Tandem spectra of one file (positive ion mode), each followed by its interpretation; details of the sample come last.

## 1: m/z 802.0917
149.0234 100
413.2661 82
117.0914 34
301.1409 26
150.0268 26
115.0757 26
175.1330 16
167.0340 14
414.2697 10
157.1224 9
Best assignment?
Fragments with one fitting formula: 117.0914 C6H13O2+, 115.0757 C6H11O2+. Observed at 69.7 min.

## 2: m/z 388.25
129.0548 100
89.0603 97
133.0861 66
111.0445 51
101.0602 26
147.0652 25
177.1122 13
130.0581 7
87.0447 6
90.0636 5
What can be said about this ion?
Fragments with one fitting formula: 111.0445 C6H7O2+, 101.0602 C5H9O2+, 89.0603 C4H9O2+, 87.0447 C4H7O2+. Often a marker: 89.0603 (polyethylene glycol unit); isomers are possible. Observed at 69.8 min.

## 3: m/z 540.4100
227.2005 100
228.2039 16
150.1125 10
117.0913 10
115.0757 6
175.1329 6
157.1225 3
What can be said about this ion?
Fragments with one fitting formula: 117.0913 C6H13O2+, 115.0757 C6H11O2+. Observed at 69.8 min.

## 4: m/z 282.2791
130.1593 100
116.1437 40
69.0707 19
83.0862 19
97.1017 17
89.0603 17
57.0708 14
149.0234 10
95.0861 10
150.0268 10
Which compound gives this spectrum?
Fragments with one fitting formula: 130.1593 C8H20N+, 116.1437 C7H18N+, 97.1017 C7H13+, 95.0861 C7H11+, 83.0862 C6H11+, 69.0707 C5H9+, 57.0708 C4H9+. Observed at 70.0 min.

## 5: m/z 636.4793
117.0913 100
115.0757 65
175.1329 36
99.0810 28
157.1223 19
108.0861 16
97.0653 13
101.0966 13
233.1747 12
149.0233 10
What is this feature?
Fragments with one fitting formula: 117.0913 C6H13O2+, 115.0757 C6H11O2+, 101.0966 C6H13O+, 99.0810 C6H11O+, 97.0653 C6H9O+. Observed at 70.1 min.

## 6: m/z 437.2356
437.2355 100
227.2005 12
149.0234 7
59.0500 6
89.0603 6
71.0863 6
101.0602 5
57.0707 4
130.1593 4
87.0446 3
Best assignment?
Fragments with one fitting formula: 130.1593 C8H20N+, 101.0602 C5H9O2+, 89.0603 C4H9O2+, 87.0446 C4H7O2+, 71.0863 C5H11+, 59.0500 C3H7O+, 57.0707 C4H9+. Often a marker: 89.0603 (polyethylene glycol unit); isomers are possible. Observed at 70.1 min.

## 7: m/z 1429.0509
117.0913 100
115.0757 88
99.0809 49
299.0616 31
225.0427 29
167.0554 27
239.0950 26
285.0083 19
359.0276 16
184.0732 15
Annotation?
Fragments with one fitting formula: 117.0913 C6H13O2+, 115.0757 C6H11O2+, 99.0809 C6H11O+. Observed at 70.4 min.

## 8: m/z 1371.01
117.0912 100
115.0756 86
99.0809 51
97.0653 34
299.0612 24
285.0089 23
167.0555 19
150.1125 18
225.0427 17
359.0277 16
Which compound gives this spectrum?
Fragments with one fitting formula: 117.0912 C6H13O2+, 115.0756 C6H11O2+, 99.0809 C6H11O+, 97.0653 C6H9O+. Observed at 70.4 min.

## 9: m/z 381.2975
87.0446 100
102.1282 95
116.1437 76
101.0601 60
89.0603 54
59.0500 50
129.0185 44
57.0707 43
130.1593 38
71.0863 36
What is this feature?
Fragments with one fitting formula: 130.1593 C8H20N+, 116.1437 C7H18N+, 102.1282 C6H16N+, 101.0601 C5H9O2+, 89.0603 C4H9O2+, 87.0446 C4H7O2+, 71.0863 C5H11+, 59.0500 C3H7O+, 57.0707 C4H9+. Often a marker: 89.0603 (polyethylene glycol unit); isomers are possible. Observed at 70.5 min.

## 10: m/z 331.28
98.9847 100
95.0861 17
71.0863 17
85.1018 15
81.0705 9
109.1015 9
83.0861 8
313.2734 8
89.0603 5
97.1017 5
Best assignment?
Fragments with one fitting formula: 109.1015 C8H13+, 97.1017 C7H13+, 95.0861 C7H11+, 89.0603 C4H9O2+, 85.1018 C6H13+, 83.0861 C6H11+, 81.0705 C6H9+, 71.0863 C5H11+. Observed at 70.6 min.

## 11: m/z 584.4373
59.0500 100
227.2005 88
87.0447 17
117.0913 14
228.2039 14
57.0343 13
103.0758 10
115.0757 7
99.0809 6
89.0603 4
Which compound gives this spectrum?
Fragments with one fitting formula: 117.0913 C6H13O2+, 115.0757 C6H11O2+, 103.0758 C5H11O2+, 99.0809 C6H11O+, 87.0447 C4H7O2+, 59.0500 C3H7O+, 57.0343 C3H5O+. Observed at 70.6 min.

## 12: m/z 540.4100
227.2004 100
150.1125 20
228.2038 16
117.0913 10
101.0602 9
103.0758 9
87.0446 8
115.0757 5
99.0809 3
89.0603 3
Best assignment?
Fragments with one fitting formula: 117.0913 C6H13O2+, 115.0757 C6H11O2+, 103.0758 C5H11O2+, 101.0602 C5H9O2+, 87.0446 C4H7O2+. Observed at 70.6 min.

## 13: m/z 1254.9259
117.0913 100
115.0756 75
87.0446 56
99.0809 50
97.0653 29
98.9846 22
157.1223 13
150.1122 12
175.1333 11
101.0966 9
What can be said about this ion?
Fragments with one fitting formula: 117.0913 C6H13O2+, 115.0756 C6H11O2+, 101.0966 C6H13O+, 99.0809 C6H11O+, 97.0653 C6H9O+, 87.0446 C4H7O2+. Observed at 70.7 min.

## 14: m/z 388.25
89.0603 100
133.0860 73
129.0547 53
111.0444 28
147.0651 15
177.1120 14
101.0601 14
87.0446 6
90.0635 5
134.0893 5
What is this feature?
Fragments with one fitting formula: 111.0444 C6H7O2+, 101.0601 C5H9O2+, 89.0603 C4H9O2+, 87.0446 C4H7O2+. Often a marker: 89.0603 (polyethylene glycol unit); isomers are possible. Observed at 70.7 min.

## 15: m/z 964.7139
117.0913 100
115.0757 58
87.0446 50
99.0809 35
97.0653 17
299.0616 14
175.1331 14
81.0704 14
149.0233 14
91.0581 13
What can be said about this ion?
Fragments with one fitting formula: 117.0913 C6H13O2+, 115.0757 C6H11O2+, 99.0809 C6H11O+, 97.0653 C6H9O+, 87.0446 C4H7O2+, 81.0704 C6H9+. Observed at 70.8 min.

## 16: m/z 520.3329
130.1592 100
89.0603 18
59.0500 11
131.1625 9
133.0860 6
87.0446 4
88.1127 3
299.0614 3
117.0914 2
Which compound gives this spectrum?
Fragments with one fitting formula: 130.1592 C8H20N+, 89.0603 C4H9O2+, 59.0500 C3H7O+. Often a marker: 89.0603 (polyethylene glycol unit); isomers are possible. Observed at 70.8 min.

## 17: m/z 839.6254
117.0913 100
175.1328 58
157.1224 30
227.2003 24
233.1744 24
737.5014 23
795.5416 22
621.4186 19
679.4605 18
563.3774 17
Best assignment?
Fragments with one fitting formula: 117.0913 C6H13O2+. Observed at 70.9 min.

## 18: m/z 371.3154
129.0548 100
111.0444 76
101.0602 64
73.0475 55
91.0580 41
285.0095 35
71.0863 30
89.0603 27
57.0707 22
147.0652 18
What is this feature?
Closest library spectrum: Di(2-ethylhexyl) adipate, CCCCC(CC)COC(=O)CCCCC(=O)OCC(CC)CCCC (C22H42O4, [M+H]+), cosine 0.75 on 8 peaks; too weak to name it. Fragments with one fitting formula: 111.0444 C6H7O2+, 101.0602 C5H9O2+, 89.0603 C4H9O2+, 71.0863 C5H11+, 57.0707 C4H9+. Often a marker: 89.0603 (polyethylene glycol unit); isomers are possible. Observed at 71.0 min.

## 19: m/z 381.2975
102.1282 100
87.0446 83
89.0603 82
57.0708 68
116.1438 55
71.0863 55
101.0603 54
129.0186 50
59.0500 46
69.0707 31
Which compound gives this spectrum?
Fragments with one fitting formula: 116.1438 C7H18N+, 102.1282 C6H16N+, 101.0603 C5H9O2+, 89.0603 C4H9O2+, 87.0446 C4H7O2+, 71.0863 C5H11+, 69.0707 C5H9+, 59.0500 C3H7O+, 57.0708 C4H9+. Often a marker: 89.0603 (polyethylene glycol unit); isomers are possible. Observed at 71.1 min.

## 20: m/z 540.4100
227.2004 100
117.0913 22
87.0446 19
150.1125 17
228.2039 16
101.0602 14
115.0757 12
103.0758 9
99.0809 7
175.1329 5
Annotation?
Fragments with one fitting formula: 117.0913 C6H13O2+, 115.0757 C6H11O2+, 103.0758 C5H11O2+, 101.0602 C5H9O2+, 99.0809 C6H11O+, 87.0446 C4H7O2+. Observed at 71.3 min.

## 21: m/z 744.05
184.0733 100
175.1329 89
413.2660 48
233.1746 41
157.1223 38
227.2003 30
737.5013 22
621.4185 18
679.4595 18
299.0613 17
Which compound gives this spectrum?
Likely siloxane background ion. This scan alone may not settle the call. Confidence 0.93. Observed at 71.4 min.

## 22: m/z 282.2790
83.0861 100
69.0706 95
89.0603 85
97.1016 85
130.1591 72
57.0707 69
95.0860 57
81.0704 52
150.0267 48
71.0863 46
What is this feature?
Fragments with one fitting formula: 130.1591 C8H20N+, 97.1016 C7H13+, 95.0860 C7H11+, 83.0861 C6H11+, 81.0704 C6H9+, 71.0863 C5H11+, 69.0706 C5H9+, 57.0707 C4H9+. Observed at 71.4 min.

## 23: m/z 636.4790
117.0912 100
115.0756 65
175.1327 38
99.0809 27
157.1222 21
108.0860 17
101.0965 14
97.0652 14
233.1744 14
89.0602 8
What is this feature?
Fragments with one fitting formula: 117.0912 C6H13O2+, 115.0756 C6H11O2+, 101.0965 C6H13O+, 99.0809 C6H11O+, 97.0652 C6H9O+, 89.0602 C4H9O2+. Observed at 71.4 min.

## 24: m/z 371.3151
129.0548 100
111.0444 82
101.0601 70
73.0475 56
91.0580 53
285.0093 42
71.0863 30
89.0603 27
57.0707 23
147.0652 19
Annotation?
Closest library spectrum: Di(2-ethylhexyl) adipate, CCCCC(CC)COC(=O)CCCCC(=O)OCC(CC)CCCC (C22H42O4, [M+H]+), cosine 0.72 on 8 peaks; too weak to name it. Fragments with one fitting formula: 111.0444 C6H7O2+, 101.0601 C5H9O2+, 89.0603 C4H9O2+, 71.0863 C5H11+, 57.0707 C4H9+. Often a marker: 89.0603 (polyethylene glycol unit); isomers are possible. Observed at 71.5 min.

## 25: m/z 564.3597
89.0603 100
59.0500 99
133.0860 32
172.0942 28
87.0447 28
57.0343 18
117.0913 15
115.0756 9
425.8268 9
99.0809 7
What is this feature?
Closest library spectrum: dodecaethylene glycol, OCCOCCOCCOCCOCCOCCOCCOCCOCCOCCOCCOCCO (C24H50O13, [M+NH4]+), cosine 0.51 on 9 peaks; too weak to name it. Fragments with one fitting formula: 117.0913 C6H13O2+, 115.0756 C6H11O2+, 99.0809 C6H11O+, 89.0603 C4H9O2+, 87.0447 C4H7O2+, 59.0500 C3H7O+, 57.0343 C3H5O+. Often a marker: 89.0603 (polyethylene glycol unit); isomers are possible. Observed at 71.5 min.

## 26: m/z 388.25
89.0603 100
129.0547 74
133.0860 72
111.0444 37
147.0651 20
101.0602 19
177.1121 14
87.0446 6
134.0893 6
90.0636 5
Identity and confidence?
Fragments with one fitting formula: 111.0444 C6H7O2+, 101.0602 C5H9O2+, 89.0603 C4H9O2+, 87.0446 C4H7O2+. Often a marker: 89.0603 (polyethylene glycol unit); isomers are possible. Observed at 71.6 min.

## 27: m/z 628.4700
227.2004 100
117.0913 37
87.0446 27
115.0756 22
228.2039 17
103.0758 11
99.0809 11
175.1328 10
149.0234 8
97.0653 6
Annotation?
Fragments with one fitting formula: 117.0913 C6H13O2+, 115.0756 C6H11O2+, 103.0758 C5H11O2+, 99.0809 C6H11O+, 97.0653 C6H9O+, 87.0446 C4H7O2+. Observed at 71.7 min.

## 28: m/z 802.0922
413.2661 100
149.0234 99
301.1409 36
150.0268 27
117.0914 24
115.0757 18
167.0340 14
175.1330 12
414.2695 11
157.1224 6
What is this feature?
Fragments with one fitting formula: 117.0914 C6H13O2+, 115.0757 C6H11O2+. Observed at 71.9 min.

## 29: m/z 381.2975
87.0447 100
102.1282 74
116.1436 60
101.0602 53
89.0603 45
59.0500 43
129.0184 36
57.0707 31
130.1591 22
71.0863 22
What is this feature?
Fragments with one fitting formula: 130.1591 C8H20N+, 116.1436 C7H18N+, 102.1282 C6H16N+, 101.0602 C5H9O2+, 89.0603 C4H9O2+, 87.0447 C4H7O2+, 71.0863 C5H11+, 59.0500 C3H7O+, 57.0707 C4H9+. Often a marker: 89.0603 (polyethylene glycol unit); isomers are possible. Observed at 72.0 min.

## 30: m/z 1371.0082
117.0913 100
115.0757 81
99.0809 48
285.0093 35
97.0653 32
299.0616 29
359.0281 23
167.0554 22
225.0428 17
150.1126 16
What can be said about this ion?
Fragments with one fitting formula: 117.0913 C6H13O2+, 115.0757 C6H11O2+, 99.0809 C6H11O+, 97.0653 C6H9O+. Observed at 72.1 min.

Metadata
Source: Theonella swinhoei
Mass spectrometer: Q Exactive
Preparation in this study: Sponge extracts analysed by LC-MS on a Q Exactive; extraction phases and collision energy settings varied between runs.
Dataset: Theonella swinhoei (white chemotype)
